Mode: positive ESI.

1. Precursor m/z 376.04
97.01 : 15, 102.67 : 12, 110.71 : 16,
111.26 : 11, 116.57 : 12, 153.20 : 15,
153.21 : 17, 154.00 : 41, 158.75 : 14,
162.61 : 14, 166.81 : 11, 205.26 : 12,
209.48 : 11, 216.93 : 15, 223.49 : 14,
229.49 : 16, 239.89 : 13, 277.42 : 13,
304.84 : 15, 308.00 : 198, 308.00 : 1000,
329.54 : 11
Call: Prochloraz, CCCN(CCOc1c(Cl)cc(Cl)cc1Cl)C(=O)n1ccnc1; C15H16Cl3N3O2, [M+H]+. No standard was run. A better scan would help confirm this. Estimated probability 0.91. It comes off at 49.3 min. CE 35.
Possible structures for C15H16Cl3N3O2 [M+H]+ (probability): Prochloraz, CCCN(CCOc1c(Cl)cc(Cl)cc1Cl)C(=O)n1ccnc1 (0.91); other (0.09)

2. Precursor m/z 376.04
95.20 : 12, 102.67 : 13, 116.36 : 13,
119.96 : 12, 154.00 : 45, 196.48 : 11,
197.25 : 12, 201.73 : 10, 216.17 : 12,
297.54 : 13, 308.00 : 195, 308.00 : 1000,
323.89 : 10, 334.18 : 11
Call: Prochloraz, CCCN(CCOc1c(Cl)cc(Cl)cc1Cl)C(=O)n1ccnc1; C15H16Cl3N3O2, [M+H]+. No standard was run. A better scan would help confirm this. Estimated probability 0.91. It comes off at 49.9 min. CE 35.
Possible structures for C15H16Cl3N3O2 [M+H]+ (probability): Prochloraz, CCCN(CCOc1c(Cl)cc(Cl)cc1Cl)C(=O)n1ccnc1 (0.91); other (0.09)

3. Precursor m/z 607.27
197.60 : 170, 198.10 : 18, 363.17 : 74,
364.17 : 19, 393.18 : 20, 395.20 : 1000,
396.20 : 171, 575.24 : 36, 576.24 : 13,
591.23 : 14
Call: C33H39N2O9+; most likely C33H38N2O9 as [M+H]+. No structure assigned. A better scan would help confirm this. Estimated probability 0.83. It comes off at 50.6 min. CE 35.
Possible structures for C33H38N2O9 [M+H]+ (probability): COC(=O)C1C2CC3c4[nH]c5cc(OC)ccc5c4CCN3CC2=CC(OC(=O)c2cc(OC)c(OC)c(OC)c2)C1OC (0.18); COC(=O)C1=C2Nc3cc(OC)c(OC)cc3C23CCN2CC=CC(C(C)OC(=O)c4cc(OC)c(OC)c(OC)c4)(C1)C23 (in silico) (0.05); other (0.77)

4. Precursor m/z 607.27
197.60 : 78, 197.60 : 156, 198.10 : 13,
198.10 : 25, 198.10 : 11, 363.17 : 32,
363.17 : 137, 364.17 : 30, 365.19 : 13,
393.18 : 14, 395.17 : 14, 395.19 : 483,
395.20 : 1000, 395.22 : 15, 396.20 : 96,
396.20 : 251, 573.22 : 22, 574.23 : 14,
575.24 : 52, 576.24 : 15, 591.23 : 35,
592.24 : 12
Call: C33H39N2O9+; most likely C33H38N2O9 as [M+H]+. No structure assigned. A better scan would help confirm this. Estimated probability 0.83. It comes off at 50.7 min. CE 35.
Possible structures for C33H38N2O9 [M+H]+ (probability): COC(=O)C1C2CC3c4[nH]c5cc(OC)ccc5c4CCN3CC2=CC(OC(=O)c2cc(OC)c(OC)c(OC)c2)C1OC (0.18); COC(=O)C1=C2Nc3cc(OC)c(OC)cc3C23CCN2CC=CC(C(C)OC(=O)c4cc(OC)c(OC)c(OC)c4)(C1)C23 (in silico) (0.05); other (0.77)

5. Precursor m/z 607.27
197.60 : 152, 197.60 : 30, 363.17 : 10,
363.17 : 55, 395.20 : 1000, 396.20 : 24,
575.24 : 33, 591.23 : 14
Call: C33H39N2O9+; most likely C33H38N2O9 as [M+H]+. No structure assigned. A better scan would help confirm this. Estimated probability 0.83. It comes off at 50.5 min. CE 35.
Possible structures for C33H38N2O9 [M+H]+ (probability): COC(=O)C1C2CC3c4[nH]c5cc(OC)ccc5c4CCN3CC2=CC(OC(=O)c2cc(OC)c(OC)c(OC)c2)C1OC (0.18); COC(=O)C1=C2Nc3cc(OC)c(OC)cc3C23CCN2CC=CC(C(C)OC(=O)c4cc(OC)c(OC)c(OC)c4)(C1)C23 (in silico) (0.05); other (0.77)

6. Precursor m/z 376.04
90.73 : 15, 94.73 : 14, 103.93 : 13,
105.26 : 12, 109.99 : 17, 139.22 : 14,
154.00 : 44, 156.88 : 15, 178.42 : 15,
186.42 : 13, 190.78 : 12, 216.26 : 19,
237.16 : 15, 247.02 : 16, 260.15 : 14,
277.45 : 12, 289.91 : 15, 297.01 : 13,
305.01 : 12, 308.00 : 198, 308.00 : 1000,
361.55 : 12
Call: Prochloraz, CCCN(CCOc1c(Cl)cc(Cl)cc1Cl)C(=O)n1ccnc1; C15H16Cl3N3O2, [M+H]+. No standard was run. A better scan would help confirm this. Estimated probability 0.91. It comes off at 49.4 min. CE 35.
Possible structures for C15H16Cl3N3O2 [M+H]+ (probability): Prochloraz, CCCN(CCOc1c(Cl)cc(Cl)cc1Cl)C(=O)n1ccnc1 (0.91); other (0.09)

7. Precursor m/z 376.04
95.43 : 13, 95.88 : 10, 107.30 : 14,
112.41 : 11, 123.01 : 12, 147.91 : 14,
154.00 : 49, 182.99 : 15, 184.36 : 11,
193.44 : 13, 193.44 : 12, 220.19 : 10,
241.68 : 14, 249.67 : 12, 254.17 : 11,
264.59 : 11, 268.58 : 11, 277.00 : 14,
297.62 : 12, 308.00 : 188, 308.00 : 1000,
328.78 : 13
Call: Prochloraz, CCCN(CCOc1c(Cl)cc(Cl)cc1Cl)C(=O)n1ccnc1; C15H16Cl3N3O2, [M+H]+. No standard was run. A better scan would help confirm this. Estimated probability 0.91. It comes off at 49.4 min. CE 35.
Possible structures for C15H16Cl3N3O2 [M+H]+ (probability): Prochloraz, CCCN(CCOc1c(Cl)cc(Cl)cc1Cl)C(=O)n1ccnc1 (0.91); other (0.09)

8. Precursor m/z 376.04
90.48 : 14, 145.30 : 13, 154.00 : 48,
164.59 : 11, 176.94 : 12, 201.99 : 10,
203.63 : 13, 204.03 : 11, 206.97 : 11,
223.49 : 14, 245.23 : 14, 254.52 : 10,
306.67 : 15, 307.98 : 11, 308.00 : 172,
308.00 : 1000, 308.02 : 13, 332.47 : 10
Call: Prochloraz, CCCN(CCOc1c(Cl)cc(Cl)cc1Cl)C(=O)n1ccnc1; C15H16Cl3N3O2, [M+H]+. No standard was run. A better scan would help confirm this. Estimated probability 0.91. It comes off at 49.2 min. CE 35.
Possible structures for C15H16Cl3N3O2 [M+H]+ (probability): Prochloraz, CCCN(CCOc1c(Cl)cc(Cl)cc1Cl)C(=O)n1ccnc1 (0.91); other (0.09)

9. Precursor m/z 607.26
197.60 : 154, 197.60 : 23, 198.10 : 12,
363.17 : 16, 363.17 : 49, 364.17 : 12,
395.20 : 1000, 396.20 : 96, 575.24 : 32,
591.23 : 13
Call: C33H39N2O9+; most likely C33H38N2O9 as [M+H]+. No structure assigned. A better scan would help confirm this. Estimated probability 0.83. It comes off at 50.7 min. CE 35.
Possible structures for C33H38N2O9 [M+H]+ (probability): COC(=O)C1C2CC3c4[nH]c5cc(OC)ccc5c4CCN3CC2=CC(OC(=O)c2cc(OC)c(OC)c(OC)c2)C1OC (0.18); COC(=O)C1=C2Nc3cc(OC)c(OC)cc3C23CCN2CC=CC(C(C)OC(=O)c4cc(OC)c(OC)c(OC)c4)(C1)C23 (in silico) (0.05); other (0.77)

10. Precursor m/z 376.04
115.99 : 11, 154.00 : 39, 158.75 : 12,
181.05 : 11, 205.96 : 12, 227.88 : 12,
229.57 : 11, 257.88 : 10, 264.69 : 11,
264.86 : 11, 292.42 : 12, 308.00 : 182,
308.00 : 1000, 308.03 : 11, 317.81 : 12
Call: Prochloraz, CCCN(CCOc1c(Cl)cc(Cl)cc1Cl)C(=O)n1ccnc1; C15H16Cl3N3O2, [M+H]+. No standard was run. A better scan would help confirm this. Estimated probability 0.91. It comes off at 49.9 min. CE 35.
Possible structures for C15H16Cl3N3O2 [M+H]+ (probability): Prochloraz, CCCN(CCOc1c(Cl)cc(Cl)cc1Cl)C(=O)n1ccnc1 (0.91); other (0.09)

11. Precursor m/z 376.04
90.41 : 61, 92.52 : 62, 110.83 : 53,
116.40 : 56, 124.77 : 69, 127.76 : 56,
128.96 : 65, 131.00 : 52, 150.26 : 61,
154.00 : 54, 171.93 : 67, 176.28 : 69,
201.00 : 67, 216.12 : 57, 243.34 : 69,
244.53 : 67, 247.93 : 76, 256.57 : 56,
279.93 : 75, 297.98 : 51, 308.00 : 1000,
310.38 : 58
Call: Prochloraz, CCCN(CCOc1c(Cl)cc(Cl)cc1Cl)C(=O)n1ccnc1; C15H16Cl3N3O2, [M+H]+. No standard was run. A better scan would help confirm this. Estimated probability 0.91. It comes off at 50.0 min. CE 35.
Possible structures for C15H16Cl3N3O2 [M+H]+ (probability): Prochloraz, CCCN(CCOc1c(Cl)cc(Cl)cc1Cl)C(=O)n1ccnc1 (0.91); other (0.09)

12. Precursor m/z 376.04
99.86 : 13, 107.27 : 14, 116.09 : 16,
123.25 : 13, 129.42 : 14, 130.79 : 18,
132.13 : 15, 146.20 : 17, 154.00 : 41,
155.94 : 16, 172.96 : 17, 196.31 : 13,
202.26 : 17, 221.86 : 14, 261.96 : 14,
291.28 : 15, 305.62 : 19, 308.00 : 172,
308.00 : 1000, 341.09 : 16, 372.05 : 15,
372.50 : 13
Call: Prochloraz, CCCN(CCOc1c(Cl)cc(Cl)cc1Cl)C(=O)n1ccnc1; C15H16Cl3N3O2, [M+H]+. No standard was run. A better scan would help confirm this. Estimated probability 0.91. It comes off at 49.8 min. CE 35.
Possible structures for C15H16Cl3N3O2 [M+H]+ (probability): Prochloraz, CCCN(CCOc1c(Cl)cc(Cl)cc1Cl)C(=O)n1ccnc1 (0.91); other (0.09)

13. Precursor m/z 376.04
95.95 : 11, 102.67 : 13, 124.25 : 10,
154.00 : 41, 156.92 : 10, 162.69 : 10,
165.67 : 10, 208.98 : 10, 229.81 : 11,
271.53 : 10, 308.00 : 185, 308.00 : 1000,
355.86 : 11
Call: Prochloraz, CCCN(CCOc1c(Cl)cc(Cl)cc1Cl)C(=O)n1ccnc1; C15H16Cl3N3O2, [M+H]+. No standard was run. A better scan would help confirm this. Estimated probability 0.91. It comes off at 49.1 min. CE 35.
Possible structures for C15H16Cl3N3O2 [M+H]+ (probability): Prochloraz, CCCN(CCOc1c(Cl)cc(Cl)cc1Cl)C(=O)n1ccnc1 (0.91); other (0.09)

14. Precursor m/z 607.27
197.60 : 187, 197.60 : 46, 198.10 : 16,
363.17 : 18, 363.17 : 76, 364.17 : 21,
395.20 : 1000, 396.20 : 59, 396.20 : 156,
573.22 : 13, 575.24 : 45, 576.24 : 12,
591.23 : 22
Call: C33H39N2O9+; most likely C33H38N2O9 as [M+H]+. No structure assigned. A better scan would help confirm this. Estimated probability 0.83. It comes off at 50.4 min. CE 35.
Possible structures for C33H38N2O9 [M+H]+ (probability): COC(=O)C1C2CC3c4[nH]c5cc(OC)ccc5c4CCN3CC2=CC(OC(=O)c2cc(OC)c(OC)c(OC)c2)C1OC (0.18); COC(=O)C1=C2Nc3cc(OC)c(OC)cc3C23CCN2CC=CC(C(C)OC(=O)c4cc(OC)c(OC)c(OC)c4)(C1)C23 (in silico) (0.05); other (0.77)

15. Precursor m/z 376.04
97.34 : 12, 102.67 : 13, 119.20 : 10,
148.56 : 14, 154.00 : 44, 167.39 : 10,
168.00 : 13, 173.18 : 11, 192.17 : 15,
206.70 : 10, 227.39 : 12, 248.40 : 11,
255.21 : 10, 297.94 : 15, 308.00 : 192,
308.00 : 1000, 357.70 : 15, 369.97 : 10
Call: Prochloraz, CCCN(CCOc1c(Cl)cc(Cl)cc1Cl)C(=O)n1ccnc1; C15H16Cl3N3O2, [M+H]+. No standard was run. A better scan would help confirm this. Estimated probability 0.91. It comes off at 49.0 min. CE 35.
Possible structures for C15H16Cl3N3O2 [M+H]+ (probability): Prochloraz, CCCN(CCOc1c(Cl)cc(Cl)cc1Cl)C(=O)n1ccnc1 (0.91); other (0.09)

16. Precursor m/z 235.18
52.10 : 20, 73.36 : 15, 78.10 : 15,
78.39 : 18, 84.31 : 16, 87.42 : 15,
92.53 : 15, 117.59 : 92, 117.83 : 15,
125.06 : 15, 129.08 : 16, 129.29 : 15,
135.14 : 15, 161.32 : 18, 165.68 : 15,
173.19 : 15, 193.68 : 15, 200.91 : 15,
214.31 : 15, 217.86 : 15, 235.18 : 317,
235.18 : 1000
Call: Best ion formula, uncertain: C14H23N2O+. The call may need more than this one scan. It comes off at 51.1 min. CE 35.

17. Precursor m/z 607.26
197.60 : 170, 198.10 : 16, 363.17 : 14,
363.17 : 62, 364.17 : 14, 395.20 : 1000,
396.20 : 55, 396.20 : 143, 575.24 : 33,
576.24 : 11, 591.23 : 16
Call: C33H39N2O9+; most likely C33H38N2O9 as [M+H]+. No structure assigned. A better scan would help confirm this. Estimated probability 0.83. It comes off at 50.6 min. CE 35.
Possible structures for C33H38N2O9 [M+H]+ (probability): COC(=O)C1C2CC3c4[nH]c5cc(OC)ccc5c4CCN3CC2=CC(OC(=O)c2cc(OC)c(OC)c(OC)c2)C1OC (0.18); COC(=O)C1=C2Nc3cc(OC)c(OC)cc3C23CCN2CC=CC(C(C)OC(=O)c4cc(OC)c(OC)c(OC)c4)(C1)C23 (in silico) (0.05); other (0.77)

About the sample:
Source given for the study: Lotus japonicus
Mass spectrometer: LTQ-FT (Thermo Fisher Scientific)
Sample: tissue: flower; organism: Lotus japonicus; ecotype: B-129
Dataset: Metabolic profiling of flavonoids in Lotus japonicus
